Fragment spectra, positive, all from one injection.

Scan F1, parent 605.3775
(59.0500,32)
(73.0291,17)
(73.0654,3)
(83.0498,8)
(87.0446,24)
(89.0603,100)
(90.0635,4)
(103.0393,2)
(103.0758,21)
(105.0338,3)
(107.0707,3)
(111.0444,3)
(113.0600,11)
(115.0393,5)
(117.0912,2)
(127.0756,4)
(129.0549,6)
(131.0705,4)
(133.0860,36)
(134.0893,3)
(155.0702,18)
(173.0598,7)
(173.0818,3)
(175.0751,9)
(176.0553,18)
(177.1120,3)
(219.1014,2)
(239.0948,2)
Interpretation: Fragments with one fitting formula: 129.0549 C6H9O3+, 113.0600 C6H9O2+, 103.0758 C5H11O2+, 89.0603 C4H9O2+, 87.0446 C4H7O2+, 83.0498 C5H7O+, 73.0291 C3H5O2+, 59.0500 C3H7O+. Commonly read as 89.0603 (polyethylene glycol unit), though other structures fit. Elutes at 5.1 min.

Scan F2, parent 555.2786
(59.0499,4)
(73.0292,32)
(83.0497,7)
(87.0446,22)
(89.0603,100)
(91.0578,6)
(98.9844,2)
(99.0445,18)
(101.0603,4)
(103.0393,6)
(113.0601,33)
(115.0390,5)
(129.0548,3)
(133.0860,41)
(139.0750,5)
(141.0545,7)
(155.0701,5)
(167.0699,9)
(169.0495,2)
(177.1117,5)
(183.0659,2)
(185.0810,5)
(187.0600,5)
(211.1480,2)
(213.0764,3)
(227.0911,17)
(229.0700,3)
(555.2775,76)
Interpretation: Fragments with one fitting formula: 113.0601 C6H9O2+, 103.0393 C4H7O3+, 99.0445 C5H7O2+, 89.0603 C4H9O2+, 87.0446 C4H7O2+, 83.0497 C5H7O+, 73.0292 C3H5O2+. Commonly read as 89.0603 (polyethylene glycol unit), though other structures fit. Elutes at 5.0 min.

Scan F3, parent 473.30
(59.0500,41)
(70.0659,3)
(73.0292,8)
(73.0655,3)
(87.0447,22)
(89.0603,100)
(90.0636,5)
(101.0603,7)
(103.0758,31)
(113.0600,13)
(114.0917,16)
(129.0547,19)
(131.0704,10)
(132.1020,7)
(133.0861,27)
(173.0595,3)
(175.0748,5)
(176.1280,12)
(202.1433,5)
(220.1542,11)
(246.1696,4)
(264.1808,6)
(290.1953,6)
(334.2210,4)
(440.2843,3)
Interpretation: Fragments with one fitting formula: 114.0917 C6H12NO+, 113.0600 C6H9O2+, 103.0758 C5H11O2+, 101.0603 C5H9O2+, 89.0603 C4H9O2+, 87.0447 C4H7O2+, 73.0292 C3H5O2+, 59.0500 C3H7O+. Commonly read as 89.0603 (polyethylene glycol unit), though other structures fit. Elutes at 4.9 min.

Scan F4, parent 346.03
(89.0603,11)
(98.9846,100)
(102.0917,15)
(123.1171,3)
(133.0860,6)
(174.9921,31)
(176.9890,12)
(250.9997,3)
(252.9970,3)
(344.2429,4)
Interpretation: Fragments with one fitting formula: 102.0917 C5H12NO+, 89.0603 C4H9O2+. Elutes at 4.9 min.

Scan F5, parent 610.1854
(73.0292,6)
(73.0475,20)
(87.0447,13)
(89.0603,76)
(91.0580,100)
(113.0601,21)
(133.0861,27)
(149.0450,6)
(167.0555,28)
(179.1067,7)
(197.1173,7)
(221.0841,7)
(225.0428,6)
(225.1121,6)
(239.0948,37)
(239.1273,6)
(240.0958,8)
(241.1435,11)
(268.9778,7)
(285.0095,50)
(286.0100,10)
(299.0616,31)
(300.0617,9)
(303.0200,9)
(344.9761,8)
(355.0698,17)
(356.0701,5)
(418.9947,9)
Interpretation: Fragments with one fitting formula: 113.0601 C6H9O2+, 89.0603 C4H9O2+, 87.0447 C4H7O2+, 73.0292 C3H5O2+. Commonly read as 89.0603 (polyethylene glycol unit), though other structures fit. Elutes at 5.2 min.

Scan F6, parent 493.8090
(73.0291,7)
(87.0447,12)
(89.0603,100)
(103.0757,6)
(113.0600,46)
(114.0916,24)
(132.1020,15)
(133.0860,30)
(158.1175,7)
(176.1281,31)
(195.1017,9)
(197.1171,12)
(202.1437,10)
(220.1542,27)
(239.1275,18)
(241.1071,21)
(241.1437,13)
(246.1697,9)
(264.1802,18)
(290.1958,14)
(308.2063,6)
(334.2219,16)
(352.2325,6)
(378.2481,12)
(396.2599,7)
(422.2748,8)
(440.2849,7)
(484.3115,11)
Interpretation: Fragments with one fitting formula: 114.0916 C6H12NO+, 113.0600 C6H9O2+, 103.0757 C5H11O2+, 89.0603 C4H9O2+, 87.0447 C4H7O2+, 73.0291 C3H5O2+. Commonly read as 89.0603 (polyethylene glycol unit), though other structures fit. Elutes at 5.0 min.

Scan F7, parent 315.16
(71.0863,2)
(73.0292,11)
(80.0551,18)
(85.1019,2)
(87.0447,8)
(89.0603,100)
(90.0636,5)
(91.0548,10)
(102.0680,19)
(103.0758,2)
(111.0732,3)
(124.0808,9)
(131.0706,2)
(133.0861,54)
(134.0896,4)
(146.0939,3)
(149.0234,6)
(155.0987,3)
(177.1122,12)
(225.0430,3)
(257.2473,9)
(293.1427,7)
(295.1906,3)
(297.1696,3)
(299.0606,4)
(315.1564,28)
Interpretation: Fragments with one fitting formula: 91.0548 C7H7+, 89.0603 C4H9O2+, 87.0447 C4H7O2+, 73.0292 C3H5O2+. Commonly read as 89.0603 (polyethylene glycol unit), though other structures fit. Elutes at 4.9 min.

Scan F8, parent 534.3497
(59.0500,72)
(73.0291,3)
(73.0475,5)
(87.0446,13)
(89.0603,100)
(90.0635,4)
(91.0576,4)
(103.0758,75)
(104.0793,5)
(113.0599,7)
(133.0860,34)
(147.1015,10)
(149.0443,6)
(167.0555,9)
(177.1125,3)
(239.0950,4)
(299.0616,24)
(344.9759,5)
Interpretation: Fragments with one fitting formula: 113.0599 C6H9O2+, 103.0758 C5H11O2+, 89.0603 C4H9O2+, 87.0446 C4H7O2+, 59.0500 C3H7O+. Commonly read as 89.0603 (polyethylene glycol unit), though other structures fit. Elutes at 5.1 min.

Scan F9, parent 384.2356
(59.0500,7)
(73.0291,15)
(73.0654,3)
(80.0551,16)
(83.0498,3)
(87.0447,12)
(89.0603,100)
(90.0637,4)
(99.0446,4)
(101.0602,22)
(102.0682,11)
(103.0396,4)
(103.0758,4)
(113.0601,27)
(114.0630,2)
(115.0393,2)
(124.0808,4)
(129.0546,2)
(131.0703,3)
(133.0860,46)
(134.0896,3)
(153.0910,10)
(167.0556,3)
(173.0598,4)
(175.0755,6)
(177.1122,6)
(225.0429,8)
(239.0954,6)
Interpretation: Fragments with one fitting formula: 113.0601 C6H9O2+, 101.0602 C5H9O2+, 89.0603 C4H9O2+, 87.0447 C4H7O2+, 73.0291 C3H5O2+, 59.0500 C3H7O+. Commonly read as 89.0603 (polyethylene glycol unit), though other structures fit. Elutes at 5.3 min.

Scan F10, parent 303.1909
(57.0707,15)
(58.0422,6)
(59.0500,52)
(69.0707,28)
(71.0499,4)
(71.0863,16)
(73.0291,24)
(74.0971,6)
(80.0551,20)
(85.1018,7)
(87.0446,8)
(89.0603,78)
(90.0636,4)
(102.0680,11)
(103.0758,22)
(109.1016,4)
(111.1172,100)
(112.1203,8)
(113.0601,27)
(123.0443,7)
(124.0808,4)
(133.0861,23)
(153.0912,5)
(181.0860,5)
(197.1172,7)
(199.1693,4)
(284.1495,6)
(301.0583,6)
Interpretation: Fragments with one fitting formula: 113.0601 C6H9O2+, 111.1172 C8H15+, 103.0758 C5H11O2+, 89.0603 C4H9O2+, 87.0446 C4H7O2+, 85.1018 C6H13+, 74.0971 C4H12N+, 73.0291 C3H5O2+, 71.0863 C5H11+, 69.0707 C5H9+, 59.0500 C3H7O+, 57.0707 C4H9+. Commonly read as 89.0603 (polyethylene glycol unit), though other structures fit. Elutes at 5.3 min.

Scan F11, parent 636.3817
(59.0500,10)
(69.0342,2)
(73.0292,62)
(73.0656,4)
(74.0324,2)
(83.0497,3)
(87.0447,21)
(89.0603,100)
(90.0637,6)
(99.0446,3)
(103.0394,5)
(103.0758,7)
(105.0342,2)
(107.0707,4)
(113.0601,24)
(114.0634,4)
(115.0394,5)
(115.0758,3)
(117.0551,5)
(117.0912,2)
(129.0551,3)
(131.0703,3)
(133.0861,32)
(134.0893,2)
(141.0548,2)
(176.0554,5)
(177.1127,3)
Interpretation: Fragments with one fitting formula: 115.0394 C5H7O3+, 113.0601 C6H9O2+, 103.0758 C5H11O2+, 103.0394 C4H7O3+, 89.0603 C4H9O2+, 87.0447 C4H7O2+, 73.0292 C3H5O2+, 59.0500 C3H7O+. Commonly read as 89.0603 (polyethylene glycol unit), though other structures fit. Elutes at 5.2 min.

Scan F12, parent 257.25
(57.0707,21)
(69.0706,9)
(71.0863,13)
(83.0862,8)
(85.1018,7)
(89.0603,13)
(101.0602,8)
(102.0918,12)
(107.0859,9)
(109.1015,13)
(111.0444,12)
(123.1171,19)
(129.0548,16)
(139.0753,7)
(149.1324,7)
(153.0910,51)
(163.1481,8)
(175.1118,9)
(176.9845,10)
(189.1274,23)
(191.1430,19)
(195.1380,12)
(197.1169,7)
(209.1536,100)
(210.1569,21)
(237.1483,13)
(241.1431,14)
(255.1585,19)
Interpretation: Fragments with one fitting formula: 89.0603 C4H9O2+, 85.1018 C6H13+, 83.0862 C6H11+, 71.0863 C5H11+, 69.0706 C5H9+, 57.0707 C4H9+. Elutes at 4.8 min.

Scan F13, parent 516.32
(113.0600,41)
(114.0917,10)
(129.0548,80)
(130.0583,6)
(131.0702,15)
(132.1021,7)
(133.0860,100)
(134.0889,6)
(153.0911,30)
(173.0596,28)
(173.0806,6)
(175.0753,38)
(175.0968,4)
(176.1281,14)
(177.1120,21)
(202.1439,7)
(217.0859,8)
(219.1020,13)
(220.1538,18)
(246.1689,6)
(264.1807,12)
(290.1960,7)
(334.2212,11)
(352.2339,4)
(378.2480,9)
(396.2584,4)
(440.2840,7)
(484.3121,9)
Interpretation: Fragments with one fitting formula: 114.0917 C6H12NO+, 113.0600 C6H9O2+. Elutes at 5.2 min.

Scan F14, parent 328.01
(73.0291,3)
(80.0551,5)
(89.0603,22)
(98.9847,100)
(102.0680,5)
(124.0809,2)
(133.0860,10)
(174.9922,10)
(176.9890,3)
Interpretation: Fragments with one fitting formula: 89.0603 C4H9O2+. Commonly read as 89.0603 (polyethylene glycol unit), though other structures fit. Elutes at 5.0 min.

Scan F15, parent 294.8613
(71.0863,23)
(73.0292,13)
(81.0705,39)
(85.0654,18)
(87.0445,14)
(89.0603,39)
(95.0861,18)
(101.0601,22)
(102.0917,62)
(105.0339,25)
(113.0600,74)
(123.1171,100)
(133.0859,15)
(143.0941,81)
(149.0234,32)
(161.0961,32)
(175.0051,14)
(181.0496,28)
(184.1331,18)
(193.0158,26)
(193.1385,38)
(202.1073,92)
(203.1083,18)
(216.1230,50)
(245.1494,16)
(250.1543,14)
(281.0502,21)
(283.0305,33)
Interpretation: Fragments with one fitting formula: 89.0603 C4H9O2+, 87.0445 C4H7O2+, 85.0654 C5H9O+, 81.0705 C6H9+, 73.0292 C3H5O2+, 71.0863 C5H11+. Commonly read as 89.0603 (polyethylene glycol unit), though other structures fit. Elutes at 5.1 min.

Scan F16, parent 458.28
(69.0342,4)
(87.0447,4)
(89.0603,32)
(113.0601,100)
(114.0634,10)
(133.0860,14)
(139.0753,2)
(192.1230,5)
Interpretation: Fragments with one fitting formula: 113.0601 C6H9O2+, 89.0603 C4H9O2+. Commonly read as 89.0603 (polyethylene glycol unit), though other structures fit. Elutes at 5.0 min.

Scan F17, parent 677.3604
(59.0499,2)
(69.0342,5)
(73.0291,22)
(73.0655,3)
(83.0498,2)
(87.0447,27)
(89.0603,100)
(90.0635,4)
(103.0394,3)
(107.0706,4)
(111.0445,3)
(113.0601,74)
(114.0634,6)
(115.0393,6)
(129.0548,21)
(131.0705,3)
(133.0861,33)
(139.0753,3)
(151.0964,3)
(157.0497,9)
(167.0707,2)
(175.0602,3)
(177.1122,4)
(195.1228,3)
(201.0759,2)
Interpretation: Fragments with one fitting formula: 115.0393 C5H7O3+, 113.0601 C6H9O2+, 89.0603 C4H9O2+, 87.0447 C4H7O2+, 73.0291 C3H5O2+. Commonly read as 89.0603 (polyethylene glycol unit), though other structures fit. Elutes at 5.3 min.

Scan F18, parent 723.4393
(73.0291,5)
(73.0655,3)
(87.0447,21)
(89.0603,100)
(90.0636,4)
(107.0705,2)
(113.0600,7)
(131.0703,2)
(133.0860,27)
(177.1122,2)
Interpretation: Fragments with one fitting formula: 113.0600 C6H9O2+, 89.0603 C4H9O2+, 87.0447 C4H7O2+, 73.0291 C3H5O2+. Commonly read as 89.0603 (polyethylene glycol unit), though other structures fit. Elutes at 5.3 min.

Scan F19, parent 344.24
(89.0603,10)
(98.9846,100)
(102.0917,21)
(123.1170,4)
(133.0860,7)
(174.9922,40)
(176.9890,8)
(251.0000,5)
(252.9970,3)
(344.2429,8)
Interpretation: Fragments with one fitting formula: 102.0917 C5H12NO+, 89.0603 C4H9O2+. Elutes at 4.7 min.

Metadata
Organism or sample type: Theonella swinhoei
Instrument: Q Exactive
Preparation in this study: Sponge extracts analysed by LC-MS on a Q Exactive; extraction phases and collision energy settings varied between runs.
Data set: Theonella swinhoei (white chemotype)
